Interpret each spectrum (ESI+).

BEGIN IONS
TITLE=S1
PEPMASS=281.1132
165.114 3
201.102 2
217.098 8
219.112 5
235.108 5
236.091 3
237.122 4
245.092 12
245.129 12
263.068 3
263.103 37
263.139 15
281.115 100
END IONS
Neutral losses: H2O to 263.103, 2 H2O to 245.092, CH2O2 to 235.108, CH2O2 + H2O to 217.098. Ion formula C13H17N2O5+; adduct and structure open. A better scan would help confirm this. Elutes at 69 s.

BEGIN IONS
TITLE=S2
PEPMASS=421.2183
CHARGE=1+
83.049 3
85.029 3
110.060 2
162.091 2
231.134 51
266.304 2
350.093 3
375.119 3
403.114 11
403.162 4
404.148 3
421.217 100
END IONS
Low-mass fragments fit 85.029 C4H5O2+. Tentative formulas, best first: C18H33N2O9+ (47% of fragment height). Elutes at 69 s.

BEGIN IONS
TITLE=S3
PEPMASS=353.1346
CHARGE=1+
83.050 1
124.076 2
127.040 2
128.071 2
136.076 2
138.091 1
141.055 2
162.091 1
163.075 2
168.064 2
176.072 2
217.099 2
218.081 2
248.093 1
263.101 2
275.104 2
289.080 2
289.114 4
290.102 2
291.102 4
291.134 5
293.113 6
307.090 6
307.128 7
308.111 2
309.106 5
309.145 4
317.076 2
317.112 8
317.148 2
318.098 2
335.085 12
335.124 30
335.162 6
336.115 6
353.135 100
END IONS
Neutral losses: H2O to 335.124, CO2 to 309.145, CH2O2 to 307.128, C2H4O2 to 293.113. Best ion formula, uncertain: C16H21N2O7+. Elutes at 72 s.

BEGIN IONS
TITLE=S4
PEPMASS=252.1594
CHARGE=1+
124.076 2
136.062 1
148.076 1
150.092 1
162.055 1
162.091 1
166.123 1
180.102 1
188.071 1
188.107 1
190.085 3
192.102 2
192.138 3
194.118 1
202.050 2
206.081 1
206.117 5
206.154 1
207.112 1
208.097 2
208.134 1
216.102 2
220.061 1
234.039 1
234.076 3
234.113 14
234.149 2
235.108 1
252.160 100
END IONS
Neutral losses: H2O to 234.149, CH2O2 to 206.154, C2H6O to 206.117, C2H4O2 to 192.138. Best ion formula, uncertain: C14H22NO3+. Elutes at 74 s.

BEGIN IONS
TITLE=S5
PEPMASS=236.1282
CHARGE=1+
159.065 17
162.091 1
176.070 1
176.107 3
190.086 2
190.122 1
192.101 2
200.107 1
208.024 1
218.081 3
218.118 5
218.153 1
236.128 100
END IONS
Neutral losses: H2O to 218.118, C2H6O to 190.086, C2H4O2 to 176.107. Best ion formula, uncertain: C13H18NO3+. Elutes at 74 s.

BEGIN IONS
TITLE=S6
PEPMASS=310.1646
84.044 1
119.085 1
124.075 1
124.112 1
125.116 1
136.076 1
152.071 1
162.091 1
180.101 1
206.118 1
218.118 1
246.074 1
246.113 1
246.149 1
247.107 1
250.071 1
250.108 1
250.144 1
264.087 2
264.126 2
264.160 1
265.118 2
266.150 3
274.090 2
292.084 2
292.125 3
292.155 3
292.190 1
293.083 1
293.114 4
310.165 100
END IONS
Neutral losses: CH2O2 to 264.160, C2H4O2 to 250.144, CH2O2 + H2O to 246.149. Ion formula C16H24NO5+; adduct and structure open. Another ion of the same compound would help confirm this. Elutes at 74 s.

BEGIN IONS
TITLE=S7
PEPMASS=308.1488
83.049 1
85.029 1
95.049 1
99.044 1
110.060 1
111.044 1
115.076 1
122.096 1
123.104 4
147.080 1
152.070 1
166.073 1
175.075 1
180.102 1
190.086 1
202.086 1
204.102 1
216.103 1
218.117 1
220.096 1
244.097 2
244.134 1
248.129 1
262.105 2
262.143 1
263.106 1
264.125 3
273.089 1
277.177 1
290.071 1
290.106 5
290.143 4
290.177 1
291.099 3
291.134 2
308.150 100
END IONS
Neutral losses: CH2O2 to 262.143, CH2O2 + H2O to 244.134. Best ion formula, uncertain: C16H22NO5+. A better scan would help confirm this. Elutes at 76 s.

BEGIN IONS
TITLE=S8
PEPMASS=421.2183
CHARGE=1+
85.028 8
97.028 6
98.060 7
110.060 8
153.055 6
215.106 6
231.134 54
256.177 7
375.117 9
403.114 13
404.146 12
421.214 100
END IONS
Low-mass fragments fit 153.055 C8H9O3+, 110.060 C6H8NO+, 98.060 C5H8NO+, 97.028 C5H5O2+, 85.028 C4H5O2+. Tentative formulas, best first: C18H33N2O9+ (58% of fragment height). Elutes at 76 s.

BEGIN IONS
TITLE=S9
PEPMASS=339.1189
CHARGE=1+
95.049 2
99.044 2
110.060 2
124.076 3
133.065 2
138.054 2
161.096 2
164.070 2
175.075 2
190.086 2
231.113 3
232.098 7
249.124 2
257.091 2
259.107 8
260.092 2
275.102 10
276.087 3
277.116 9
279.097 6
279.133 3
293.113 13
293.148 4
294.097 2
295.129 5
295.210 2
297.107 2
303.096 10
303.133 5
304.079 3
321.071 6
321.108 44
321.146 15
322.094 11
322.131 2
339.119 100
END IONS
Neutral losses: H2O to 321.108, CH2O2 to 293.113, C2H4O2 to 279.097, CH2O2 + H2O to 275.102. Ion C15H19N2O7+, likely [M+H]+ of C15H18N2O7; structure open. Elutes at 77 s.

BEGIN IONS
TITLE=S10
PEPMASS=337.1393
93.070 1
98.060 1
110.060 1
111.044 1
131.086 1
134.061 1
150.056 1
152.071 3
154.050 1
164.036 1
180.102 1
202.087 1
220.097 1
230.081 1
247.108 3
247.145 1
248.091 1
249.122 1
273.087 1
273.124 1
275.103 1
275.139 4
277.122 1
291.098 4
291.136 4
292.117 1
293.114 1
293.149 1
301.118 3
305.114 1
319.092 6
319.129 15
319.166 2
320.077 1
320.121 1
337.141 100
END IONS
Neutral losses: H2O to 319.129, 2 H2O to 301.118, C2H6O to 291.098. Best ion formula, uncertain: C16H21N2O6+. Elutes at 78 s.

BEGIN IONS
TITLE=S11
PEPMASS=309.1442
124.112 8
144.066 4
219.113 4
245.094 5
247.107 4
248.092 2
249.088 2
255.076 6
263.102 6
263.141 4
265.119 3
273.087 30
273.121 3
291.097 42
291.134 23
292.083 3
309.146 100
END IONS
Neutral losses: H2O to 291.134, C2H6O to 263.102. Ion formula C15H21N2O5+; adduct and structure open. A better scan would help confirm this. Elutes at 78 s.

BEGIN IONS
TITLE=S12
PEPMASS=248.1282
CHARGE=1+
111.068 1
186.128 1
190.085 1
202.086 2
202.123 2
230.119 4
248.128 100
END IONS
Neutral losses: CH2O2 to 202.123, C2H6O to 202.086. Ion formula C14H18NO3+; adduct and structure open. Elutes at 80 s.

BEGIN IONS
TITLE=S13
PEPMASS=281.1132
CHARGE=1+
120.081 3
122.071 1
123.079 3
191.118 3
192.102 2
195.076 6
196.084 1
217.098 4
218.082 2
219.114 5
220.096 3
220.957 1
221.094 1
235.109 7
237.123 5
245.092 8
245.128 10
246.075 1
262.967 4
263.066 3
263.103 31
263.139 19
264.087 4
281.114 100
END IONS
Neutral losses: H2O to 263.103, 2 H2O to 245.092, CO2 to 237.123, CH2O2 to 235.109. Ion formula C13H17N2O5+; adduct and structure open. A better scan would help confirm this. Elutes at 80 s.

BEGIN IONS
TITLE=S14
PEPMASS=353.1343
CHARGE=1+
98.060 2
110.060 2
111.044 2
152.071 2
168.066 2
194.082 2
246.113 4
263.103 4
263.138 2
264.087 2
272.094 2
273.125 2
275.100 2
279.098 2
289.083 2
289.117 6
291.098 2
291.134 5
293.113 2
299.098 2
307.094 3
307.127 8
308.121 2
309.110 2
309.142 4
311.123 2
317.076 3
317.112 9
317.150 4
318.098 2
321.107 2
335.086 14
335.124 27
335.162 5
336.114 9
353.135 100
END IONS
Neutral losses: H2O to 335.124, 2 H2O to 317.112, CH2O2 + H2O to 289.117. Best ion formula, uncertain: C16H21N2O7+. Elutes at 81 s.

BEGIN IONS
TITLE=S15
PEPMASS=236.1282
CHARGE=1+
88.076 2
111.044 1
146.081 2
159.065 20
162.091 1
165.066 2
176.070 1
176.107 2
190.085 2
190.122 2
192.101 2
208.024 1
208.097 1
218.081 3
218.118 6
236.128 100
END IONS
Neutral losses: H2O to 218.118. Best ion formula, uncertain: C13H18NO3+. Elutes at 81 s.

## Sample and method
Source given for the study: environmental samples
Acquired on: Q Exactive
Study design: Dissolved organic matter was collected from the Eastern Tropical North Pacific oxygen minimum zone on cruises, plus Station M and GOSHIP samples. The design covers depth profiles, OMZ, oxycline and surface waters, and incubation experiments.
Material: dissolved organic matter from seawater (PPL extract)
Extract: solid phase extraction (PPL), methanol
Method: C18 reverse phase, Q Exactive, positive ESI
Project: Lab ETNP 2017 and 2018
Keywords: DOM, marine metabolomes
Accession: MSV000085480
